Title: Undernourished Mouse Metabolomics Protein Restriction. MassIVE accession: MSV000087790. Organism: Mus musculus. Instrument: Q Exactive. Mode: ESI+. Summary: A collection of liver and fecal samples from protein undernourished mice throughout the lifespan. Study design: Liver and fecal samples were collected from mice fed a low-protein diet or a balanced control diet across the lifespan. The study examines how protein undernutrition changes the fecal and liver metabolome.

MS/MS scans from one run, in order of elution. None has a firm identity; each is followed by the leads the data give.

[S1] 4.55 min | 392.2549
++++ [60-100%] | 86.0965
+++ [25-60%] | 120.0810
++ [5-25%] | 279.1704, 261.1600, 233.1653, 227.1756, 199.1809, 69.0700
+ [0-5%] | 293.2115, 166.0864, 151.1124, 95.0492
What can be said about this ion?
Tentatively Leu-Leu-Phe, CC(C)CC(N)C(=O)NC(CC(C)C)C(=O)NC(Cc1ccccc1)C(=O)O or a related isomer (C21H33N3O4, [M+H]+). Likely class: Polypeptides. A better scan would help confirm this.
Peak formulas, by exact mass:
  69.0700 C5H9+
  86.0965 C5H12N+
  120.0810 C8H10N+
  199.1809 C11H23N2O+
  227.1756 C12H23N2O2+
  233.1653 C14H21N2O+
  261.1600 C15H21N2O2+
  279.1704 C15H23N2O3+
Ranked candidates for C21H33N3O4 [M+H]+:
  Leu-Leu-Phe, CC(C)CC(N)C(=O)NC(CC(C)C)C(=O)NC(Cc1ccccc1)C(=O)O: 0.19
  Ile-Leu-Phe, CCC(C)C(N)C(=O)NC(CC(C)C)C(=O)NC(Cc1ccccc1)C(=O)O: 0.05
  Leu-Ile-Phe, CCC(C)C(NC(=O)C(N)CC(C)C)C(=O)NC(Cc1ccccc1)C(=O)O: 0.04
  Ile-Ile-Phe, CCC(C)C(N)C(=O)NC(C(=O)NC(Cc1ccccc1)C(=O)O)C(C)CC: 0.03
  none of these: 0.69

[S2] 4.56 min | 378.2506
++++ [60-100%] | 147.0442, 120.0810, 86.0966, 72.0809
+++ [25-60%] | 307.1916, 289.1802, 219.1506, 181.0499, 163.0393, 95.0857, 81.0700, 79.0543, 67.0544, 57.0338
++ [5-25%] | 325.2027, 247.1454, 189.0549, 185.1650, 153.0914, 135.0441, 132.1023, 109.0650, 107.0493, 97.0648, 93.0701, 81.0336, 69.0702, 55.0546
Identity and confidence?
Best ion formula, uncertain: C18H36NO7+. A better scan would help confirm this.
Peak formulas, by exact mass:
  55.0546 C4H7+
  57.0338 C3H5O+
  67.0544 C5H7+
  69.0702 C5H9+
  79.0543 C6H7+
  81.0336 C5H5O+
  81.0700 C6H9+
  93.0701 C7H9+
  95.0857 C7H11+
  97.0648 C6H9O+
  107.0493 C7H7O+
  109.0650 C7H9O+
  135.0441 C8H7O2+
  147.0442 C9H7O2+
  153.0914 C9H13O2+
  163.0393 C9H7O3+
  181.0499 C9H9O4+
  189.0549 C11H9O3+
  289.1802 C18H25O3+ loss of H11NO4
  307.1916 C18H27O4+ loss of H9NO3
  325.2027 C18H29O5+ loss of 2 H2O + NH3

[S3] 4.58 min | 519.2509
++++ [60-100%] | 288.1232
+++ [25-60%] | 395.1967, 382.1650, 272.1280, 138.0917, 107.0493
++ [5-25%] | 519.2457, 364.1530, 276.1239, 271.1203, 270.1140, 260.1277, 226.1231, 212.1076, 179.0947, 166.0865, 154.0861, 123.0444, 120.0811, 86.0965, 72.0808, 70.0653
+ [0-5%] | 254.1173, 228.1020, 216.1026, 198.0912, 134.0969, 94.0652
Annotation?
Best ion formula, uncertain: C30H35N2O6+.
Peak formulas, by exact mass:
  70.0653 C4H8N+
  72.0808 C4H10N+
  86.0965 C5H12N+
  94.0652 C6H8N+
  107.0493 C7H7O+
  120.0811 C8H10N+
  123.0444 C7H7O2+
  134.0969 C9H12N+
  138.0917 C8H12NO+
  154.0861 C8H12NO2+
  166.0865 C9H12NO2+
  198.0912 C13H12NO+
  212.1076 C14H14NO+
  216.1026 C13H14NO2+
  226.1231 C15H16NO+
  228.1020 C14H14NO2+
  254.1173 C16H16NO2+
  260.1277 C15H18NO3+
  270.1140 C16H16NO3+
  271.1203 C16H17NO3+•
  272.1280 C16H18NO3+
  276.1239 C15H18NO4+
  288.1232 C16H18NO4+
  382.1650 C22H24NO5+
  395.1967 C23H27N2O4+
  519.2457 C30H35N2O6+ precursor
